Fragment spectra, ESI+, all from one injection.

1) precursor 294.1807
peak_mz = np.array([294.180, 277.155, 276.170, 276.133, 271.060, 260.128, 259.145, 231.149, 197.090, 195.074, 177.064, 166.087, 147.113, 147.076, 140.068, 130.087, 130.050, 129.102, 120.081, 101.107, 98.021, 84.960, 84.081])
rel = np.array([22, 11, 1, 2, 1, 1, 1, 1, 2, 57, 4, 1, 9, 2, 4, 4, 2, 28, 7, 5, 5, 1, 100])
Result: [M+H]+ of C15H23N3O3; a weak lead is Lysylphenylalanine, NCCCCC(N)C(=O)NC(Cc1ccccc1)C(=O)O or something close to it. Class: Carboxylic acids and derivatives. Estimated probability 0.55. tR 31 s.
Peaks:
- 294.180: C15H24N3O3+ precursor
- 277.155: C15H21N2O3+ loss of NH3
- 147.113: C6H15N2O2+
- 130.087: C6H12NO2+
- 129.102: C6H13N2O+
- 120.081: C8H10N+
- 101.107: C5H13N2+
- 84.081: C5H10N+
Structure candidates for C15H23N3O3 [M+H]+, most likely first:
- Lysylphenylalanine, NCCCCC(N)C(=O)NC(Cc1ccccc1)C(=O)O, p=55%
- phenylalanyllysine, NCCCCC(NC(=O)C(N)Cc1ccccc1)C(=O)O, p=6%
- none of these, p=39%

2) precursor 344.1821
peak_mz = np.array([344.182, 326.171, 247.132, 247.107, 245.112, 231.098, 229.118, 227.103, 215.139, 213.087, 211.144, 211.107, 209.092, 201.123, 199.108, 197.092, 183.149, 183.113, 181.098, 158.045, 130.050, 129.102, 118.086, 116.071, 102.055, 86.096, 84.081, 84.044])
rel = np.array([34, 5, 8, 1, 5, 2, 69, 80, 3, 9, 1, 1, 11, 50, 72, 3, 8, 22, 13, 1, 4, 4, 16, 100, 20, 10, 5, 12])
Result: [M+H]+ of C15H25N3O6; a weak lead is Pro-Glu-Val, CC(C)C(NC(=O)C(CCC(=O)O)NC(=O)C1CCCN1)C(=O)O or something close to it. Estimated probability 0.52. tR 31 s.
Peaks:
- 344.182: C15H26N3O6+ precursor
- 326.171: C15H24N3O5+ loss of H2O
- 229.118: C10H17N2O4+
- 227.103: C10H15N2O4+
- 213.087: C9H13N2O4+
- 209.092: C10H13N2O3+
- 201.123: C9H17N2O3+
- 199.108: C9H15N2O3+
- 183.149: C10H19N2O+
- 183.113: C9H15N2O2+
- 181.098: C9H13N2O2+
- 130.050: C5H8NO3+
- 129.102: C6H13N2O+
- 118.086: C5H12NO2+
- 116.071: C5H10NO2+
- 102.055: C4H8NO2+
- 86.096: C5H12N+
- 84.081: C5H10N+
- 84.044: C4H6NO+
Structure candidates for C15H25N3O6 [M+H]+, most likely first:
- Pro-Glu-Val, CC(C)C(NC(=O)C(CCC(=O)O)NC(=O)C1CCCN1)C(=O)O, p=43%
- none of these, p=57%

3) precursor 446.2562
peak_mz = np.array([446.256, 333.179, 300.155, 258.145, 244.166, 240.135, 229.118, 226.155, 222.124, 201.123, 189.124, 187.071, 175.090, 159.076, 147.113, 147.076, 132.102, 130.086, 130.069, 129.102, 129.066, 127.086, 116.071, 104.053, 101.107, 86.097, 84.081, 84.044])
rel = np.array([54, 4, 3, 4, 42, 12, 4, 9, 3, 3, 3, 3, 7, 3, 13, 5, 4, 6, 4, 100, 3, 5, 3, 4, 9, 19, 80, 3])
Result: Fragments with one fitting formula: 147.113 C6H15N2O2+, 147.076 C5H11N2O3+, 129.102 C6H13N2O+, 101.107 C5H13N2+, 86.097 C5H12N+, 84.081 C5H10N+. Commonly read as 86.097 (leucine or isoleucine immonium), 84.081 (lysine or pipecolate immonium), though other structures fit. tR 33 s.

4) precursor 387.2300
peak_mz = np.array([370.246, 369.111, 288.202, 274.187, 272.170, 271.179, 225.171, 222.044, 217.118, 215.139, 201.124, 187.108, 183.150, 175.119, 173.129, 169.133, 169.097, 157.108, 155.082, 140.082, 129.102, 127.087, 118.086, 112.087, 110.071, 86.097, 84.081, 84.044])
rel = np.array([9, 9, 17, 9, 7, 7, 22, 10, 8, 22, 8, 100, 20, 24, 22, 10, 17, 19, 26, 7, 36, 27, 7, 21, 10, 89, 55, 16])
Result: Fragments with one fitting formula: 157.108 C6H13N4O+, 155.082 C7H11N2O2+, 140.082 C6H10N3O+, 127.087 C6H11N2O+, 118.086 C5H12NO2+, 112.087 C5H10N3+, 110.071 C5H8N3+, 86.097 C5H12N+, 84.081 C5H10N+, 84.044 C4H6NO+. Commonly read as 86.097 (leucine or isoleucine immonium), 84.081 (lysine or pipecolate immonium), 84.044 (glutamate or glutamine fragment), though other structures fit. tR 33 s.

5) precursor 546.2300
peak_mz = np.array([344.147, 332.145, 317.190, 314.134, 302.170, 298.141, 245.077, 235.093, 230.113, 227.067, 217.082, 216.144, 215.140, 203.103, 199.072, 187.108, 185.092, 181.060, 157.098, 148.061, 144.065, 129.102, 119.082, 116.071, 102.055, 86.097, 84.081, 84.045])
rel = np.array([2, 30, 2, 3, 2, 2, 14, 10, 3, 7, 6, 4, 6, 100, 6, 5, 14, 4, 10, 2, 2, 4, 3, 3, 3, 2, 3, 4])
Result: Fragments with one fitting formula: 157.098 C7H13N2O2+. Candidate ion formulas, none certain: C23H36N3O12+ (96% of fragment height). tR 36 s.

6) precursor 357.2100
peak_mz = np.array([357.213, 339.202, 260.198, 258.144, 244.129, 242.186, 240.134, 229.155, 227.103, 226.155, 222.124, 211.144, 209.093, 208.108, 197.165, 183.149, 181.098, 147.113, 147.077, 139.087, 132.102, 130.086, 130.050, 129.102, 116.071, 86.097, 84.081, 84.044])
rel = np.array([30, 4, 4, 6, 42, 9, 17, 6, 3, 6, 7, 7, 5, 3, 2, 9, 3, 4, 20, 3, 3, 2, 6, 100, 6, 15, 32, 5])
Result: Fragments with one fitting formula: 147.077 C5H11N2O3+, 130.050 C5H8NO3+, 129.102 C6H13N2O+, 116.071 C5H10NO2+, 86.097 C5H12N+, 84.081 C5H10N+. Commonly read as 84.081 (lysine or pipecolate immonium), though other structures fit. tR 41 s.

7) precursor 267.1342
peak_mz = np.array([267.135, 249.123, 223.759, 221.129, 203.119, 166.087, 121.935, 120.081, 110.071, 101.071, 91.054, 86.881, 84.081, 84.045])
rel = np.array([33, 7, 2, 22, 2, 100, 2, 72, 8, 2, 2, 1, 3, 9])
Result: Likely H-Thr-Phe-OH, CC(O)C(N)C(=O)NC(Cc1ccccc1)C(=O)O or a close isomer (C13H18N2O4, [M+H]+). Estimated probability 0.86. tR 62 s.
Peaks:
- 267.135: C13H19N2O4+ precursor
- 249.123: C13H17N2O3+ loss of H2O
- 221.129: C12H17N2O2+ loss of CH2O2
- 166.087: C9H12NO2+
- 120.081: C8H10N+
- 84.045: C4H6NO+
Structure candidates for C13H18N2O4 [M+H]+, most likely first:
- H-Thr-Phe-OH, CC(O)C(N)C(=O)NC(Cc1ccccc1)C(=O)O, p=86%
- none of these, p=14%

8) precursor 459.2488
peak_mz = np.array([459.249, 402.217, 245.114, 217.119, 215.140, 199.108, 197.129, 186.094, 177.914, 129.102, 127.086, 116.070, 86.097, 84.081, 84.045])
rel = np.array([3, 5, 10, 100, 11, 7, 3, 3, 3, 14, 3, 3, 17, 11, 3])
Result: Candidate ion formulas, none certain: C25H35N2O6+ (92% of fragment height). The first would be C25H34N2O6 as [M+H]+. Assuming C25H35N2O6+: fragment formulas: 245.114 C10H17N2O5+, 217.119 C9H17N2O4+, 215.140 C10H19N2O3+, 199.108 C9H15N2O3+, 129.102 C6H13N2O+, 86.097 C5H12N+, 84.081 C5H10N+. tR 75 s.

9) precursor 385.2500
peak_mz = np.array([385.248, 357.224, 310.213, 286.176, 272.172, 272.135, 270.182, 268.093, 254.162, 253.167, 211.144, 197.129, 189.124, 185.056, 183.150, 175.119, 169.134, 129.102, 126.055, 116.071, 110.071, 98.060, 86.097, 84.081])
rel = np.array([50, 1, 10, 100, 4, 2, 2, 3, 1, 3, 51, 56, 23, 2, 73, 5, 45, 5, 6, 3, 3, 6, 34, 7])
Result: Fragments with one fitting formula: 169.134 C9H17N2O+, 126.055 C6H8NO2+, 98.060 C5H8NO+, 86.097 C5H12N+, 84.081 C5H10N+. Commonly read as 86.097 (leucine or isoleucine immonium), though other structures fit. tR 88 s.

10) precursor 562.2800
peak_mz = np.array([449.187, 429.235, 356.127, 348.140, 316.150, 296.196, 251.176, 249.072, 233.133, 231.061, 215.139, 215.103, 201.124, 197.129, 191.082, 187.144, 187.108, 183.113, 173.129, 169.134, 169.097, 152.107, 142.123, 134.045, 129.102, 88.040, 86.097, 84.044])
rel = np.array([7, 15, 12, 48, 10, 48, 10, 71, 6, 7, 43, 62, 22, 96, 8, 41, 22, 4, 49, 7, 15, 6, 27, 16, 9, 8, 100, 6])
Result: Fragments with one fitting formula: 173.129 C8H17N2O2+, 169.134 C9H17N2O+, 169.097 C8H13N2O2+, 152.107 C9H14NO+, 142.123 C8H16NO+, 129.102 C6H13N2O+, 88.040 C3H6NO2+, 86.097 C5H12N+, 84.044 C4H6NO+. Commonly read as 86.097 (leucine or isoleucine immonium), though other structures fit. tR 91 s.

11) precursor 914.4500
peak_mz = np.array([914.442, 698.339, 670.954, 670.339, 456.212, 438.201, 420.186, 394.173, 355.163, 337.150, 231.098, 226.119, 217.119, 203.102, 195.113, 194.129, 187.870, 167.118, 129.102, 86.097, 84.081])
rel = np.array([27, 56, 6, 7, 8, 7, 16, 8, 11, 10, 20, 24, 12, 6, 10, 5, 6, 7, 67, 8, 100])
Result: Fragments with one fitting formula: 129.102 C6H13N2O+, 86.097 C5H12N+, 84.081 C5H10N+. Commonly read as 84.081 (lysine or pipecolate immonium), though other structures fit. tR 118 s.

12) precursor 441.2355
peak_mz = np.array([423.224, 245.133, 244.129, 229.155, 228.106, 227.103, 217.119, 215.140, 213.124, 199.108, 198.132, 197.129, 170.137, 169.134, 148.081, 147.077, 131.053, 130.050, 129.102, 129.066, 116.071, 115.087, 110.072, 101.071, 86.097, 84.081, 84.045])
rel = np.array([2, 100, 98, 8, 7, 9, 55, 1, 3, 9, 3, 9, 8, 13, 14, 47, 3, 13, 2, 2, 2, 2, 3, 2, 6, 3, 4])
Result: Fragments with one fitting formula: 169.134 C9H17N2O+, 147.077 C5H11N2O3+, 130.050 C5H8NO3+, 86.097 C5H12N+. Candidate ion formulas, none certain: C20H33N4O7+ (87% of fragment height). tR 127 s.

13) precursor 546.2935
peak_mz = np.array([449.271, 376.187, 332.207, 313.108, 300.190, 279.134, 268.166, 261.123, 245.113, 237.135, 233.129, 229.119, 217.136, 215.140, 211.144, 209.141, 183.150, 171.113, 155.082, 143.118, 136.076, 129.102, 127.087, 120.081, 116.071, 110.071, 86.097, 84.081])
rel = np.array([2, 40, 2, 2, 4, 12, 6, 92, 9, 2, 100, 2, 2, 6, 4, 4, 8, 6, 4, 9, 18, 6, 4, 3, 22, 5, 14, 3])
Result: [M+H]+ of C27H39N5O7; a weak lead is CC(N)C(=O)NC(C(=O)N1CCCC1C(=O)NC(Cc1ccc(O)cc1)C(=O)N1CCCC1C(=O)O)C(C)C or something close to it. Estimated probability 0.61. tR 128 s.
Peaks:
- 376.187: C19H26N3O5+
- 279.134: C14H19N2O4+
- 268.166: C13H22N3O3+
- 261.123: C14H17N2O3+
- 245.113: C10H17N2O5+
- 233.129: C13H17N2O2+
- 215.140: C10H19N2O3+
- 211.144: C11H19N2O2+
- 209.141: C10H17N4O+
- 183.150: C10H19N2O+
- 171.113: C8H15N2O2+
- 143.118: C7H15N2O+
- 136.076: C8H10NO+
- 129.102: C6H13N2O+
- 116.071: C5H10NO2+
- 110.071: C5H8N3+
- 86.097: C5H12N+
Structure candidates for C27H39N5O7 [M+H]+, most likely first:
- CC(N)C(=O)NC(C(=O)N1CCCC1C(=O)NC(Cc1ccc(O)cc1)C(=O)N1CCCC1C(=O)O)C(C)C, p=61%
- none of these, p=39%

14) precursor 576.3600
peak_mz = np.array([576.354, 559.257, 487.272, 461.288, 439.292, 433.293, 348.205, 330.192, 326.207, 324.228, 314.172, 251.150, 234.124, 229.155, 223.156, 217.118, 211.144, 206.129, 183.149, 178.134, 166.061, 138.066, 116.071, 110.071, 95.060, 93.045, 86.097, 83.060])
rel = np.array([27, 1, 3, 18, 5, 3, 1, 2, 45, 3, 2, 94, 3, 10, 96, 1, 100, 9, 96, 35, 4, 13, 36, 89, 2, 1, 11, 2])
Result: Fragments with one fitting formula: 138.066 C6H8N3O+, 116.071 C5H10NO2+, 110.071 C5H8N3+, 86.097 C5H12N+. Commonly read as 110.071 (histidine immonium), though other structures fit. tR 131 s.

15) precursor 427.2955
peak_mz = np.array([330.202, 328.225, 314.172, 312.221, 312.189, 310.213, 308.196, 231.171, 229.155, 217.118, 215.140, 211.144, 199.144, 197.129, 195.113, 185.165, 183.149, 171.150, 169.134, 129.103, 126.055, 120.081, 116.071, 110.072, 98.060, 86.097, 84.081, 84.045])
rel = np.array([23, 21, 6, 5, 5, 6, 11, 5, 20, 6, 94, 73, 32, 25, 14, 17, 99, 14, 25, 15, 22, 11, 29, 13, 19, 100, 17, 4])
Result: Candidate ion formulas, none certain: C26H39N2O3+ (85% of fragment height). The first would be C26H38N2O3 as [M+H]+. Assuming C26H39N2O3+: assigned ions: 231.171 C11H23N2O3+, 229.155 C11H21N2O3+, 215.140 C10H19N2O3+, 211.144 C11H19N2O2+, 199.144 C10H19N2O2+, 197.129 C10H17N2O2+, 195.113 C10H15N2O2+, 185.165 C10H21N2O+, 183.149 C10H19N2O+, 171.150 C9H19N2O+, 169.134 C9H17N2O+, 129.103 C6H13N2O+, 126.055 C6H8NO2+, 120.081 C8H10N+, 116.071 C5H10NO2+, 98.060 C5H8NO+, 86.097 C5H12N+, 84.081 C5H10N+, 84.045 C4H6NO+. tR 135 s.

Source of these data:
Source: Bacillus subtilis
Acquired on: Q Exactive
Sample metadata: medium: LB; material: whole cells
Project: Bacilus subtilis fungus interaction II
MassIVE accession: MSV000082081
